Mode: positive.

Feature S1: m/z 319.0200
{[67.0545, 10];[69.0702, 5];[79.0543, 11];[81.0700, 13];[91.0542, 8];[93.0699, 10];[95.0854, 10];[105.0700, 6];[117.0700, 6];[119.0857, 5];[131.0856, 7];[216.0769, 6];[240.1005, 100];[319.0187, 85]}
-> Low-mass fragments fit 117.0700 C9H9+, 105.0700 C8H9+, 95.0854 C7H11+, 93.0699 C7H9+, 91.0542 C7H7+, 81.0700 C6H9+, 79.0543 C6H7+, 69.0702 C5H9+, 67.0545 C5H7+. RT = 2.6 min

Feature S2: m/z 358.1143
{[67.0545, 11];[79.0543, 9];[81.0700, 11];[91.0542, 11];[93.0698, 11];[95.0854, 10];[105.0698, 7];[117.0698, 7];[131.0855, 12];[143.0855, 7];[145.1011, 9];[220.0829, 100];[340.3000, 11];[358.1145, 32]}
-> Low-mass fragments fit 145.1011 C11H13+, 143.0855 C11H11+, 131.0855 C10H11+, 117.0698 C9H9+, 105.0698 C8H9+, 95.0854 C7H11+, 93.0698 C7H9+, 91.0542 C7H7+, 81.0700 C6H9+, 79.0543 C6H7+, 67.0545 C5H7+. RT = 2.7 min

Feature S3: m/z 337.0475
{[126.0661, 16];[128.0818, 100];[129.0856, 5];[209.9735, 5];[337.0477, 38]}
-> Low-mass fragments fit 128.0818 C5H10N3O+, 126.0661 C5H8N3O+. RT = 2.4 min

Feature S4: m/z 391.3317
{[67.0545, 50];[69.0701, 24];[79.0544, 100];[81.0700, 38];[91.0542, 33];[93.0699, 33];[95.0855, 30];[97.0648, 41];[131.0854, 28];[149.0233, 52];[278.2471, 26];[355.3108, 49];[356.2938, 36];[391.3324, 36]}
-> Ion formula probably C24H43N2O2+. This ion alone may not settle the call. Confidence 0.86. RT = 2.6 min.
Peak formulas, by exact mass: 391.3324 C24H43N2O2+ (precursor); 356.2938 C24H38NO+ (loss of H2O + NH3); 355.3108 C24H39N2+ (loss of 2 H2O); 278.2471 C18H32NO+; 131.0854 C10H11+; 97.0648 C6H9O+; 95.0855 C7H11+; 93.0699 C7H9+; 91.0542 C7H7+; 81.0700 C6H9+; 79.0544 C6H7+; 69.0701 C5H9+; 67.0545 C5H7+

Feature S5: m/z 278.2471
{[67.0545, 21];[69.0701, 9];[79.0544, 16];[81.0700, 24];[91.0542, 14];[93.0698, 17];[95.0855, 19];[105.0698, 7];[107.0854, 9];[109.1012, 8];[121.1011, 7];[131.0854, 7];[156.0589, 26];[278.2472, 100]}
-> The ion is C18H32NO+. Confidence 0.98. RT = 2.6 min.
Peak formulas, by exact mass: 278.2472 C18H32NO+ (precursor); 131.0854 C10H11+; 121.1011 C9H13+; 109.1012 C8H13+; 107.0854 C8H11+; 105.0698 C8H9+; 95.0855 C7H11+; 93.0698 C7H9+; 91.0542 C7H7+; 81.0700 C6H9+; 79.0544 C6H7+; 69.0701 C5H9+; 67.0545 C5H7+

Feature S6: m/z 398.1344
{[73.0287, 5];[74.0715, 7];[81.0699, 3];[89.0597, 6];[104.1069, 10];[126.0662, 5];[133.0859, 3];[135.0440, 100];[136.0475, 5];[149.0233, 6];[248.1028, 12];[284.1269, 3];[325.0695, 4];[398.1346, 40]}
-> Tentative formulas, best first: C20H20N3O6+ (97% of fragment height). Top candidate: [M+H]+ of C20H19N3O6. Assuming C20H20N3O6+: fragment formulas: 325.0695 C18H13O6+, 248.1028 C12H14N3O3+, 149.0233 C8H5O3+, 135.0440 C8H7O2+, 126.0662 C5H8N3O+, 89.0597 C4H9O2+, 73.0287 C3H5O2+. RT = 2.7 min

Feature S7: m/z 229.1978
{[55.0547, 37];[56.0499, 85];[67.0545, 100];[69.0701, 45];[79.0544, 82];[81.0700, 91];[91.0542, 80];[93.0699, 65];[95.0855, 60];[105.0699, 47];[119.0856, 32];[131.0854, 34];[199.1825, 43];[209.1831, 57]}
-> Low-mass fragments fit 69.0701 C5H9+, 55.0547 C4H7+. RT = 3.0 min

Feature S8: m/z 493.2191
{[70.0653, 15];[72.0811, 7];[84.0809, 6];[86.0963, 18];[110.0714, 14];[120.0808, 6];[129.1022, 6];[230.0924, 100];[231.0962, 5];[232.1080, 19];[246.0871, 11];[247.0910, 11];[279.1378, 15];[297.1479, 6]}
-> Likely formula C25H28N6O5 ([M+H]+, ion C25H29N6O5+). Likely class: Carboxylic acids and derivatives. Confidence 0.75. RT = 2.0 min.
Possible structures for C25H28N6O5 [M+H]+ (probability): CC(=O)NCc1nc2cc(C(=O)N(CCC(=O)N3CCCC3C(=O)O)c3ccccn3)ccc2n1C (in silico) (0.11); CC(C)(Cc1nc(C2CCCN2C(=O)Cc2ccc(NC(=O)Nc3ccccc3)nc2)no1)C(=O)O (0.06); other (0.83)
Peak formulas, by exact mass: 297.1479 C19H21O3+; 279.1378 C19H19O2+; 247.0910 C7H13N5O5+•; 246.0871 C12H12N3O3+; 232.1080 C12H14N3O2+; 230.0924 C12H12N3O2+; 129.1022 C6H13N2O+; 120.0808 C8H10N+; 110.0714 C5H8N3+; 86.0963 C5H12N+; 84.0809 C5H10N+; 72.0811 C4H10N+; 70.0653 C4H8N+

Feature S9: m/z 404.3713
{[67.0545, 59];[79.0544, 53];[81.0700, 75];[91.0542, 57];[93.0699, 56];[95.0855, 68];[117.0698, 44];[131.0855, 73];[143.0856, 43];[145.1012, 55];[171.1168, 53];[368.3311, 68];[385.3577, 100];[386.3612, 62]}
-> Neutral losses: H2O to 386.3612. Low-mass fragments fit 171.1168 C13H15+, 145.1012 C11H13+, 143.0856 C11H11+, 131.0855 C10H11+, 117.0698 C9H9+, 95.0855 C7H11+, 93.0699 C7H9+, 91.0542 C7H7+, 81.0700 C6H9+, 79.0544 C6H7+, 67.0545 C5H7+. Possible markers: 91.0542 (benzyl or tropylium). RT = 2.9 min

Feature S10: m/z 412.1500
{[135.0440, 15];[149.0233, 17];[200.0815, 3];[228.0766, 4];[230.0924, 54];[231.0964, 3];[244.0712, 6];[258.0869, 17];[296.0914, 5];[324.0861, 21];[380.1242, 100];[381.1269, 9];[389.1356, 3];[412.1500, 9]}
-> Neutral losses: CH4O to 380.1242. Tentative formulas, best first: C21H22N3O6+ (87% of fragment height). Top candidate: [M+H]+ of C21H21N3O6. Assuming C21H22N3O6+: main product ions: 380.1242 C20H18N3O5+, 324.0861 C18H14NO5+, 296.0914 C17H14NO4+, 258.0869 C13H12N3O3+, 244.0712 C12H10N3O3+, 230.0924 C12H12N3O2+, 228.0766 C12H10N3O2+, 149.0233 C8H5O3+, 135.0440 C8H7O2+. RT = 2.6 min

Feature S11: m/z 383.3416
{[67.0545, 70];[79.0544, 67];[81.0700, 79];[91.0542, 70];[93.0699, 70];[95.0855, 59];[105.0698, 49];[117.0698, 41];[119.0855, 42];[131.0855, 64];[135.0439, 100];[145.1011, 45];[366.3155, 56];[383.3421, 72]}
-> Ion formula probably C26H43N2+. Confidence 0.67. RT = 2.8 min.
Peak formulas, by exact mass: 383.3421 C26H43N2+ (precursor); 366.3155 C26H40N+ (loss of NH3); 145.1011 C11H13+; 131.0855 C10H11+; 119.0855 C9H11+; 117.0698 C9H9+; 105.0698 C8H9+; 95.0855 C7H11+; 93.0699 C7H9+; 91.0542 C7H7+; 81.0700 C6H9+; 79.0544 C6H7+; 67.0545 C5H7+

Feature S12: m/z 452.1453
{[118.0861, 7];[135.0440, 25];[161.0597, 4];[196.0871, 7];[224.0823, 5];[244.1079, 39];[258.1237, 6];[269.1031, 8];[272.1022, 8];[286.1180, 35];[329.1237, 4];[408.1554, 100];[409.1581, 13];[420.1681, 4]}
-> Neutral losses: CO2 to 408.1554. Low-mass fragments fit 118.0861 C5H12NO2+. Tentative formulas, best first: C23H22N3O7+ (88% of fragment height). RT = 3.0 min

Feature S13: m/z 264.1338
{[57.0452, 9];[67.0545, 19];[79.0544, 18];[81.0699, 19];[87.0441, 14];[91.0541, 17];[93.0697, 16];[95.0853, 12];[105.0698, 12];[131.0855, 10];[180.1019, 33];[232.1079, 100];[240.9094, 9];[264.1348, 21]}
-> Ion formula probably C13H18N3O3+. Confidence 0.57. RT = 2.1 min.
Peak formulas, by exact mass: 264.1348 C13H18N3O3+ (precursor); 232.1079 C12H14N3O2+ (loss of CH4O); 180.1019 C10H14NO2+ (loss of C3H4N2O); 131.0855 C10H11+; 105.0698 C8H9+; 95.0853 C7H11+; 93.0697 C7H9+; 91.0541 C7H7+; 87.0441 C4H7O2+; 81.0699 C6H9+; 79.0544 C6H7+; 67.0545 C5H7+; 57.0452 C2H5N2+

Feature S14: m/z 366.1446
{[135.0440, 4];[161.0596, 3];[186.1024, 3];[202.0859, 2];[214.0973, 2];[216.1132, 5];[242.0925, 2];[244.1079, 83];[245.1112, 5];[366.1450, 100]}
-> Tentatively Leucettamine A, Cn1c(Cc2ccc3c(c2)OCO3)c(Cc2ccc3c(c2)OCO3)[nH]c1=N (C20H19N3O4, [M+H]+). Likely class: Benzodioxoles. Confidence 0.68. RT = 2.9 min.
Possible structures for C20H19N3O4 [M+H]+ (probability): Leucettamine A, Cn1c(Cc2ccc3c(c2)OCO3)c(Cc2ccc3c(c2)OCO3)[nH]c1=N (0.68); other (0.32)
Peak formulas, by exact mass: 366.1450 C20H20N3O4+ (precursor); 244.1079 C13H14N3O2+; 216.1132 C12H14N3O+; 135.0440 C8H7O2+

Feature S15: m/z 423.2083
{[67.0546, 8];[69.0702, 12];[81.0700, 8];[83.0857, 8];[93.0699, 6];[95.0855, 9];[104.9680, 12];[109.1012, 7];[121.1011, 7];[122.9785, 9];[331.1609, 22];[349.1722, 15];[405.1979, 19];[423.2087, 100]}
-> Neutral losses: H2O to 405.1979. Low-mass fragments fit 121.1011 C9H13+, 109.1012 C8H13+, 95.0855 C7H11+, 93.0699 C7H9+, 83.0857 C6H11+, 81.0700 C6H9+, 69.0702 C5H9+, 67.0546 C5H7+. RT = 2.9 min

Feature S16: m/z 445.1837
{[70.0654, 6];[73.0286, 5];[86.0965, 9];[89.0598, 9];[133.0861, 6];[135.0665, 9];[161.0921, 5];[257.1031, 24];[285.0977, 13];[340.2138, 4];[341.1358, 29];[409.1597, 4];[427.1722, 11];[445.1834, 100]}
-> Neutral losses: H2O to 427.1722. Low-mass fragments fit 161.0921 C6H13N2O3+, 135.0665 C6H7N4+, 133.0861 C6H13O3+, 89.0598 C4H9O2+, 86.0965 C5H12N+, 73.0286 C3H5O2+, 70.0654 C4H8N+. Possible markers: 133.0861 (polyethylene glycol unit), 89.0598 (polyethylene glycol unit), 86.0965 (leucine or isoleucine immonium). Tentative formulas, best first: C20H25N6O6+ (93% of fragment height). RT = 2.0 min

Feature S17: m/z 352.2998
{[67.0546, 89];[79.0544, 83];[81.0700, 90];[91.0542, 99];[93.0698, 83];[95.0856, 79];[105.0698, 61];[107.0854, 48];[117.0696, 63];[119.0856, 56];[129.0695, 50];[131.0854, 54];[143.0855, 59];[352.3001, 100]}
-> Tentative formulas, best first: C25H38N+ (96% of fragment height). Assuming C25H38N+: fragments: 143.0855 C11H11+, 131.0854 C10H11+, 129.0695 C10H9+, 119.0856 C9H11+, 117.0696 C9H9+, 107.0854 C8H11+, 105.0698 C8H9+, 95.0856 C7H11+, 93.0698 C7H9+, 91.0542 C7H7+, 81.0700 C6H9+, 79.0544 C6H7+, 67.0546 C5H7+. RT = 2.5 min

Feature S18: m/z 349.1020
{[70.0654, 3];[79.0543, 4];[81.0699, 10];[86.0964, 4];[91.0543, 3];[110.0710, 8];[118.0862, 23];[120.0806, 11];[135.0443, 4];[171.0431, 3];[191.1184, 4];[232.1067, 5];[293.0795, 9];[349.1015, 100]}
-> Low-mass fragments fit 120.0806 C8H10N+, 118.0862 C5H12NO2+, 110.0710 C5H8N3+, 91.0543 C7H7+, 86.0964 C5H12N+, 81.0699 C6H9+, 79.0543 C6H7+, 70.0654 C4H8N+. Possible markers: 120.0806 (phenylalanine immonium), 110.0710 (histidine immonium), 86.0964 (leucine or isoleucine immonium). RT = 2.1 min

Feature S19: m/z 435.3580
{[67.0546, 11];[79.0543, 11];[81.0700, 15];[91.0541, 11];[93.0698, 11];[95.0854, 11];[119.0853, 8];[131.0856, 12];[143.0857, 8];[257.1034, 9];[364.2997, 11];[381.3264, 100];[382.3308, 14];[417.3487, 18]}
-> Likely formula C26H46N2O3 ([M+H]+, ion C26H47N2O3+). Confidence 0.89. RT = 2.1 min.
Peak formulas, by exact mass: 417.3487 C26H45N2O2+ (loss of H2O); 381.3264 C26H41N2+ (loss of 3 H2O); 364.2997 C26H38N+ (loss of H9NO3); 143.0857 C11H11+; 131.0856 C10H11+; 119.0853 C9H11+; 95.0854 C7H11+; 93.0698 C7H9+; 91.0541 C7H7+; 81.0700 C6H9+; 79.0543 C6H7+; 67.0546 C5H7+

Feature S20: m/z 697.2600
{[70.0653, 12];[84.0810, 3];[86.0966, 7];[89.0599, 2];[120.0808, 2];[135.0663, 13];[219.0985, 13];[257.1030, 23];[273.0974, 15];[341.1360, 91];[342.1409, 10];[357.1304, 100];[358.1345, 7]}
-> Low-mass fragments fit 86.0966 C5H12N+, 70.0653 C4H8N+. RT = 2.2 min

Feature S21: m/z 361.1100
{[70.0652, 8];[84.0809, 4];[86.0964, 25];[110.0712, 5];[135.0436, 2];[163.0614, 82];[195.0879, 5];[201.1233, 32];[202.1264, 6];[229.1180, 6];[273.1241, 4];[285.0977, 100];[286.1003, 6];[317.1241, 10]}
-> Low-mass fragments fit 86.0964 C5H12N+, 70.0652 C4H8N+. Possible markers: 86.0964 (leucine or isoleucine immonium). RT = 2.0 min

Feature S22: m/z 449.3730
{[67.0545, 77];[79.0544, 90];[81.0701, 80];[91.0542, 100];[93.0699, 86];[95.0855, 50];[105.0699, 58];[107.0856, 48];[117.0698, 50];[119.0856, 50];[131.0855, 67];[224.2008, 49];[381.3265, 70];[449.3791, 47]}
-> Tentative formulas, best first: C27H49N2O3+ (96% of fragment height). Top candidate: [M+H]+ of C27H48N2O3. Assuming C27H49N2O3+: peaks explained: 381.3265 C26H41N2+, 224.2008 C14H26NO+, 131.0855 C10H11+, 119.0856 C9H11+, 117.0698 C9H9+, 107.0856 C8H11+, 105.0699 C8H9+, 95.0855 C7H11+, 93.0699 C7H9+, 91.0542 C7H7+, 81.0701 C6H9+, 79.0544 C6H7+, 67.0545 C5H7+. RT = 2.5 min

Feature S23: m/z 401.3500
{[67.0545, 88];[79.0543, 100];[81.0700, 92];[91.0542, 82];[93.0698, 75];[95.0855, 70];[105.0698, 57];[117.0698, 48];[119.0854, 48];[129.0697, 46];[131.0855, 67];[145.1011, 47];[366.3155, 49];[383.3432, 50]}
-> Likely formula C26H44N2O ([M+H]+, ion C26H45N2O+). Confidence 0.74. RT = 2.7 min.
Peak formulas, by exact mass: 383.3432 C26H43N2+ (loss of H2O); 366.3155 C26H40N+ (loss of H2O + NH3); 145.1011 C11H13+; 131.0855 C10H11+; 129.0697 C10H9+; 119.0854 C9H11+; 117.0698 C9H9+; 105.0698 C8H9+; 95.0855 C7H11+; 93.0698 C7H9+; 91.0542 C7H7+; 81.0700 C6H9+; 79.0543 C6H7+; 67.0545 C5H7+

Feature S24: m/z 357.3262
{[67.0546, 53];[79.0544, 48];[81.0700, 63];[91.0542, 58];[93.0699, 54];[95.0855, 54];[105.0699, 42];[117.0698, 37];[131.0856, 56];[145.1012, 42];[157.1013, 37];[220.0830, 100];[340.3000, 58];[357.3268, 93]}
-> Likely formula C24H40N2 ([M+H]+, ion C24H41N2+). Confidence 0.97. RT = 2.7 min.
Peak formulas, by exact mass: 357.3268 C24H41N2+ (precursor); 340.3000 C24H38N+ (loss of NH3); 157.1013 C12H13+; 145.1012 C11H13+; 131.0856 C10H11+; 117.0698 C9H9+; 105.0699 C8H9+; 95.0855 C7H11+; 93.0699 C7H9+; 91.0542 C7H7+; 81.0700 C6H9+; 79.0544 C6H7+; 67.0546 C5H7+

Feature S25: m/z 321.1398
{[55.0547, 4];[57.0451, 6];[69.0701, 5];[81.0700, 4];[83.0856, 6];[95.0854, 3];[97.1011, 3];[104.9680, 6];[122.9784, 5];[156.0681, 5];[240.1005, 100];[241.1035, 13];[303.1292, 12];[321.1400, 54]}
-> Neutral losses: H2O to 303.1292. Low-mass fragments fit 83.0856 C6H11+, 57.0451 C2H5N2+. RT = 2.7 min

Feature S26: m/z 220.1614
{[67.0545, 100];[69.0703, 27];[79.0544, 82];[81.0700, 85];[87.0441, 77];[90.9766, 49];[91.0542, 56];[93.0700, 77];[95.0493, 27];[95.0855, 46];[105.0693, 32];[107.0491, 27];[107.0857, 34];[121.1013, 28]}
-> Not annotated. RT = 2.0 min

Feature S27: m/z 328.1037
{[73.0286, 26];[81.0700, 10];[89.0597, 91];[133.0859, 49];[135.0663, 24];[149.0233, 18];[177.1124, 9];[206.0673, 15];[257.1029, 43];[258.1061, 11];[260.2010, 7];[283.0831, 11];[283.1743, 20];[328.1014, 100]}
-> Neutral losses: CH3NO to 283.0831. Low-mass fragments fit 133.0859 C6H13O3+, 89.0597 C4H9O2+, 81.0700 C6H9+, 73.0286 C3H5O2+. Possible markers: 133.0859 (polyethylene glycol unit), 89.0597 (polyethylene glycol unit). RT = 2.2 min

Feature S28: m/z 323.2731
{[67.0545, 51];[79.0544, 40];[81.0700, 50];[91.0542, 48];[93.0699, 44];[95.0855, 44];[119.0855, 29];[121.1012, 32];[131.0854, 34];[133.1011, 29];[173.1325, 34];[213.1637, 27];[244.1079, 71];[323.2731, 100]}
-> Ion formula probably C24H35+. This spectrum alone may not be enough to confirm it. Confidence 0.62. RT = 3.0 min.
Peak formulas, by exact mass: 323.2731 C24H35+ (precursor); 213.1637 C16H21+; 173.1325 C13H17+; 133.1011 C10H13+; 131.0854 C10H11+; 121.1012 C9H13+; 119.0855 C9H11+; 95.0855 C7H11+; 93.0699 C7H9+; 91.0542 C7H7+; 81.0700 C6H9+; 79.0544 C6H7+; 67.0545 C5H7+

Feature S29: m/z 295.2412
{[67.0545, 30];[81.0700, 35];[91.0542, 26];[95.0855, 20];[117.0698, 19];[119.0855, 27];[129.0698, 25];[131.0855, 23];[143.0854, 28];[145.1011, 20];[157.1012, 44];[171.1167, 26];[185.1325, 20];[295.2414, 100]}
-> Ion formula probably C22H31+. Confidence 0.82. RT = 2.8 min.
Peak formulas, by exact mass: 295.2414 C22H31+ (precursor); 185.1325 C14H17+; 171.1167 C13H15+; 157.1012 C12H13+; 145.1011 C11H13+; 143.0854 C11H11+; 131.0855 C10H11+; 129.0698 C10H9+; 119.0855 C9H11+; 117.0698 C9H9+; 95.0855 C7H11+; 91.0542 C7H7+; 81.0700 C6H9+; 67.0545 C5H7+

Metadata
Source given for the study: environmental samples
Instrument: Q Exactive
Preparation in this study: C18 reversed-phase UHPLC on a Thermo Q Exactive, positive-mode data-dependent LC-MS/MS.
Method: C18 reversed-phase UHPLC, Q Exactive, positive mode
Study: EMP 500 Metabolomics
